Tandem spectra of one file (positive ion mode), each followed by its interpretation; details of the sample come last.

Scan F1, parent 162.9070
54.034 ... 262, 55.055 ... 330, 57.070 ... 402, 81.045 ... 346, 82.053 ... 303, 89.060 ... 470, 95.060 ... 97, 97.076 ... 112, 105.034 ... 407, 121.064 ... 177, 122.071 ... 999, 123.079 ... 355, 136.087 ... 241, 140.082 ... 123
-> Unassigned. Observed at 6.7 min.

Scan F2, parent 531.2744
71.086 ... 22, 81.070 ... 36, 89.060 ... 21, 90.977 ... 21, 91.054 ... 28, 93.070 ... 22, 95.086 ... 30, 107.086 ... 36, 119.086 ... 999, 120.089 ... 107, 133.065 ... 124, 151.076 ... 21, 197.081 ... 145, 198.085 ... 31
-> Ranked ion formulas (unconfirmed): C25H43N2O8S+ (94% of fragment height). By mass alone: 119.086 C9H11+. Observed at 6.7 min.

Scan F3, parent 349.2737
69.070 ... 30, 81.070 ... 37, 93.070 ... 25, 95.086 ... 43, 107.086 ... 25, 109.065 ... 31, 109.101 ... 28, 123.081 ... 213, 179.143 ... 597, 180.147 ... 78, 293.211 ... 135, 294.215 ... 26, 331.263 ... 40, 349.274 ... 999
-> [M+H]+ of C22H36O3; a weak lead is 12,15-Epoxy-13,14-dimethyleicosa-10,12,14-trienoic acid, CCCCCc1oc(C=CCCCCCCCCC(=O)O)c(C)c1C or something close to it. Confidence 0.53. Observed at 6.7 min.
Structure candidates for C22H36O3 [M+H]+, most likely first: 12,15-Epoxy-13,14-dimethyleicosa-10,12,14-trienoic acid, CCCCCc1oc(C=CCCCCCCCCC(=O)O)c(C)c1C 53%; other 47%
Peaks: m/z 69.070 C5H9+; m/z 81.070 C6H9+; m/z 93.070 C7H9+; m/z 95.086 C7H11+; m/z 107.086 C8H11+; m/z 109.065 C7H9O+; m/z 109.101 C8H13+; m/z 123.081 C8H11O+; m/z 179.143 C12H19O+; m/z 293.211 C18H29O3+; m/z 331.263 C22H35O2+; m/z 349.274 precursor

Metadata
Organism: Homo sapiens
Mass spectrometer: Q Exactive
Study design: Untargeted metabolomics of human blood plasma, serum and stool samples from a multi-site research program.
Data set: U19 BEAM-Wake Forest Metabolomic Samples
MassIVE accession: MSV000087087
